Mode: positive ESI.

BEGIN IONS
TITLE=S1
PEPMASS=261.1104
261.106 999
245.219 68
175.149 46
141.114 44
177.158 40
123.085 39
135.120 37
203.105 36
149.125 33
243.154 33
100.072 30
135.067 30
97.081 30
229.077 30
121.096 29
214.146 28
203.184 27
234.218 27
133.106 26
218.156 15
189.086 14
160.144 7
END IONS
Ion formula probably C13H18NaO4+. This ion alone may not settle the call. tR 5.8 min.

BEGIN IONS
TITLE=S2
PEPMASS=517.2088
149.061 999 C9H9O2+
233.081 409 C13H13O4+
193.085 394 C11H13O3+
307.118 328 C16H19O6+
105.034 197 C7H5O+
293.205 180
351.146 174 C18H23O7+ loss of C9H10O3
515.258 136
294.197 123
354.253 123
515.292 121
150.070 109
251.086 107 C20H11+
201.058 106 C5H13O8+
235.138 102
279.214 102
225.106 101
121.068 89
317.127 88
499.280 88
234.064 84
243.126 84
END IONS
Ion formula probably C27H33O10+. This scan alone may not settle the call. Estimated probability 0.81. tR 5.8 min.
Ranked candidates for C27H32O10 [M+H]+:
  O=C(CCCC(=O)OCCOCCOC(=O)c1ccccc1)OCCOCCOC(=O)c1ccccc1 (in silico) 11%
  something else 89%

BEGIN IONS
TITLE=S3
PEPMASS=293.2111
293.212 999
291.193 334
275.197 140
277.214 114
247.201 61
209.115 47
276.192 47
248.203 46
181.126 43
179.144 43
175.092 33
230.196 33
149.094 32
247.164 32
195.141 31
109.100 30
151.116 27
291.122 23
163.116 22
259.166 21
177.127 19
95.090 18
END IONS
Ion formula C18H29O3+; adduct and structure open. This scan alone may not settle the call. tR 5.8 min.

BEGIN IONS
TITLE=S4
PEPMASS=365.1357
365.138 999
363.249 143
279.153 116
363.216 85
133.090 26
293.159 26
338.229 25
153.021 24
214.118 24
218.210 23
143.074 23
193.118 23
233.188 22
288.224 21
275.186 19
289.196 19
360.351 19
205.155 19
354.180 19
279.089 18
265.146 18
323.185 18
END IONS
Ion formula probably C20H22NaO5+. This ion alone may not settle the call. tR 5.8 min.

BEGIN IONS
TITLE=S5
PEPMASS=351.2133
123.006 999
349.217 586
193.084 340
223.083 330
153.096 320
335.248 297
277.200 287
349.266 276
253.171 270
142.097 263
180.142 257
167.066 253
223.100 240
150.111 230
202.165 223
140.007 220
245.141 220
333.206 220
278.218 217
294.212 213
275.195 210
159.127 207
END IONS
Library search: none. No formula scored well. Neutral losses: H2O to 333.206. Fragments with one fitting formula: 150.111 C6H16NO3+. tR 5.8 min.

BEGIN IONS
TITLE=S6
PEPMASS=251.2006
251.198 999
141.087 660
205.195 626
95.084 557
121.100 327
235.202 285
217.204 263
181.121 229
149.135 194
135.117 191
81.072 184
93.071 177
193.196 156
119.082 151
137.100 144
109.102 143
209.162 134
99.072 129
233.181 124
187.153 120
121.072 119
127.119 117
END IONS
Ion formula probably C16H27O2+. tR 5.9 min.

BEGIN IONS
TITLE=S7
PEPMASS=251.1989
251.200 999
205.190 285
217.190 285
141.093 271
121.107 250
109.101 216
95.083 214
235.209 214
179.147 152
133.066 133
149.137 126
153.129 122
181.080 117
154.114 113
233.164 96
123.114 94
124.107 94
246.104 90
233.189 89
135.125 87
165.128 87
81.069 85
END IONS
Ion formula probably C16H27O2+. This scan alone may not settle the call. tR 5.9 min.

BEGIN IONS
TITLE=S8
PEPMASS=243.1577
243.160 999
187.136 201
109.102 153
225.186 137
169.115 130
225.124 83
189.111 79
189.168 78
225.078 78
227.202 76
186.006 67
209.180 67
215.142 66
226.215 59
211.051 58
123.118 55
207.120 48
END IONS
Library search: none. No formula scored well. Fragments with one fitting formula: 123.118 C9H15+, 109.102 C8H13+. tR 5.9 min.

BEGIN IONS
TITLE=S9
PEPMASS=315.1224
149.060 999 C9H9O2+ loss of C9H10O3
105.036 126
150.061 113
149.024 78 C8H5O3+ loss of C10H14O2
295.220 55
297.237 46
189.106 38
279.192 38
155.102 37
313.221 37
165.085 34
149.008 33
211.164 32
295.188 32
183.138 31
167.063 31
277.219 30
98.028 27
185.073 27
97.101 27
276.184 27
195.152 24
END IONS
Tentatively Diethylene glycol dibenzoate, O=C(OCCOCCOC(=O)c1ccccc1)c1ccccc1 or a related isomer (C18H18O5, [M+H]+). Estimated probability 0.57. tR 5.9 min.
Ranked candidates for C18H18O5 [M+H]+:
  Diethylene glycol dibenzoate, O=C(OCCOCCOC(=O)c1ccccc1)c1ccccc1 43%
  something else 57%

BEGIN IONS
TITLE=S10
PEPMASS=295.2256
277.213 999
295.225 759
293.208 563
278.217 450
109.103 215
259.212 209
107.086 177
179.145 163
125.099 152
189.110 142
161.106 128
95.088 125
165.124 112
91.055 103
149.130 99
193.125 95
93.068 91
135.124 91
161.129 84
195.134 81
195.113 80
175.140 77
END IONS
Ion formula C18H31O3+; adduct and structure open. tR 6.0 min.

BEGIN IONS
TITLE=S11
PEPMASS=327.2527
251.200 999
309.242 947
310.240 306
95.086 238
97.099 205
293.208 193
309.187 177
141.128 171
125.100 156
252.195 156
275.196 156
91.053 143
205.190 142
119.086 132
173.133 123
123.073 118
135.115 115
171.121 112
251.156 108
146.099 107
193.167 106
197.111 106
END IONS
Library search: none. No formula scored well. Neutral losses: H2O to 309.242. Fragments with one fitting formula: 97.099 C7H13+, 95.086 C7H11+. tR 6.0 min.

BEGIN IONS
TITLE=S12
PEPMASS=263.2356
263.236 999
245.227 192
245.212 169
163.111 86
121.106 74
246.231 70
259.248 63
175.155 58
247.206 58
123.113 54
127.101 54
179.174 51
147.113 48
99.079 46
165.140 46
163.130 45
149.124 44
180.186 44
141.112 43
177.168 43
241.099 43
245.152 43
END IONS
Ion formula probably C18H31O+. tR 6.0 min.

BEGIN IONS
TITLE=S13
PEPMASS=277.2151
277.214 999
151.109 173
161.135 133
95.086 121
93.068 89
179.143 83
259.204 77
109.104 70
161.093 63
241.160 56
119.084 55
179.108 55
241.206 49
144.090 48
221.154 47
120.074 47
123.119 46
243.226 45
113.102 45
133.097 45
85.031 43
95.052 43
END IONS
Ion formula probably C18H29O2+. tR 6.1 min.

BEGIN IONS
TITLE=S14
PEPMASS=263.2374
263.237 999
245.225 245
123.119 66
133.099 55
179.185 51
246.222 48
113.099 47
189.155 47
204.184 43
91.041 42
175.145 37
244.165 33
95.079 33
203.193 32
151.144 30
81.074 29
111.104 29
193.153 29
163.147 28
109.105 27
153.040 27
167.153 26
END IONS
Ion formula probably C18H31O+. tR 6.1 min.

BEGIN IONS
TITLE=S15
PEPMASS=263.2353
263.236 999 precursor
245.226 436 C18H29+ loss of H2O
95.088 118
175.145 86
109.102 71 C8H13+ loss of C10H18O
189.166 66 C14H21+ loss of C4H10O
165.166 64
163.141 56
149.130 50
121.099 49
91.056 45 C7H7+ loss of C11H24O
151.147 45 C11H19+ loss of C7H12O
97.067 42 C6H9O+ loss of C12H22
122.109 40
99.061 40
177.161 38
246.234 37
203.174 37
81.058 36
164.151 35
244.051 32
167.095 31
END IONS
Ion formula C18H31O+; adduct and structure open. This scan alone may not settle the call. Estimated probability 0.97. tR 6.1 min.

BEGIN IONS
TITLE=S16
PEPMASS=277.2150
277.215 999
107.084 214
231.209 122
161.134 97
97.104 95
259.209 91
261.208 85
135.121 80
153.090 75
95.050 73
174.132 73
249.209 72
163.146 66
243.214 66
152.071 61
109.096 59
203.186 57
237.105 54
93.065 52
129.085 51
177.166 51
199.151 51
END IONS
Ion formula C18H29O2+; adduct and structure open. tR 6.1 min.

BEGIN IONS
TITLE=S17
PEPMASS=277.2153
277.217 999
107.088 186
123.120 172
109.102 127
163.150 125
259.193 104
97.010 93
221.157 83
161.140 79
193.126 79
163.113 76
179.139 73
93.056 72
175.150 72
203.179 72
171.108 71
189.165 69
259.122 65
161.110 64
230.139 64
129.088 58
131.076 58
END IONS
Ion formula C18H29O2+; adduct and structure open. This scan alone may not settle the call. tR 6.2 min.

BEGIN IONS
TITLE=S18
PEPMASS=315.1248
149.058 999 C9H9O2+ loss of C9H10O3
105.037 148
187.133 132
150.060 107
279.231 94
279.208 75
269.242 61
107.088 60
187.113 59 C13H15O+ loss of C5H4O4
295.229 59
95.086 57 C7H11+
135.117 57 C10H15+ loss of C8H4O5
296.228 56
109.104 52
175.098 52
95.057 49
215.165 47
86.063 44
177.115 43
179.176 42
101.051 37
141.105 35
END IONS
Tentatively Diethylene glycol dibenzoate, O=C(OCCOCCOC(=O)c1ccccc1)c1ccccc1 or a related isomer (C18H18O5, [M+H]+). Estimated probability 0.57. tR 6.2 min.
Ranked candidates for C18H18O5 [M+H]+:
  Diethylene glycol dibenzoate, O=C(OCCOCCOC(=O)c1ccccc1)c1ccccc1 43%
  something else 57%

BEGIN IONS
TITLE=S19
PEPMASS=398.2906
118.050 999 C4H8NO3+
84.046 519 C4H6NO+
95.086 366 C7H11+
281.251 295 C18H33O2+ loss of C4H7NO3
169.122 286 C10H17O2+
396.282 286
109.106 235
263.220 232 C14H31O4+ loss of C8H9NO
379.252 199
111.082 195 C7H11O+
227.130 190
379.289 181
119.054 167
364.267 166
181.157 160 C12H21O+
187.117 155
271.227 155 C16H31O3+ loss of C6H9NO2
245.233 153
121.096 146
106.073 143
133.096 143
163.153 143
END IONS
Ion formula probably C22H40NO5+. Estimated probability 0.59. tR 6.2 min.

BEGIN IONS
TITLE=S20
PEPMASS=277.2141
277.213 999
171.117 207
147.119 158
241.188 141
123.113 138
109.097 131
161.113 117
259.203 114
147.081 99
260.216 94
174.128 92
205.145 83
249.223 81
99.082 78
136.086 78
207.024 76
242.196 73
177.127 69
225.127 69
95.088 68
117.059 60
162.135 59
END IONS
Ion formula C18H29O2+; adduct and structure open. This scan alone may not settle the call. tR 6.2 min.

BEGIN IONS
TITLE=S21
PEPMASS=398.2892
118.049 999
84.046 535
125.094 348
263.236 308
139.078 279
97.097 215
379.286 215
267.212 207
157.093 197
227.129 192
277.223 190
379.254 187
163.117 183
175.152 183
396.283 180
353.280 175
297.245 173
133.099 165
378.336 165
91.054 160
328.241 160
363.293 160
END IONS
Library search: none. No formula scored well. Fragments with one fitting formula: 118.049 C4H8NO3+, 84.046 C4H6NO+. tR 6.2 min.

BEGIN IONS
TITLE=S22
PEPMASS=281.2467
263.237 999 C18H31O+ loss of H2O
245.225 531 C18H29+ loss of 2 H2O
281.246 338 precursor
97.102 309 C7H13+ loss of C11H20O2
111.117 270 C8H15+ loss of C10H18O2
264.239 191
179.143 137 C12H19O+ loss of C6H14O
125.132 133 C9H17+ loss of C9H16O2
83.087 122 C6H11+ loss of C12H22O2
175.148 111
193.158 110 C13H21O+ loss of C5H12O
95.087 106 C7H11+ loss of C11H22O2
165.129 105
246.228 103
183.140 92 C11H19O2+ loss of C7H14
207.175 88 C14H23O+ loss of C4H10O
197.151 86
181.159 84 C12H21O+ loss of C6H12O
151.114 81
109.101 81 C8H13+ loss of C10H20O2
133.100 77 C10H13+ loss of C8H20O2
189.163 77
END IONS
Likely formula C18H32O2 ([M+H]+, ion C18H33O2+). Class: Fatty Acyls. Estimated probability 0.83. tR 6.2 min.

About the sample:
Source given for the study: environmental samples
Acquired on: maXis
Sample metadata: method: reverse phase C18, positive ESI, maXis II; setting: semi-arid steppe facility; treatment: cadaver decomposition; material: soil swab near human cadaver
Study: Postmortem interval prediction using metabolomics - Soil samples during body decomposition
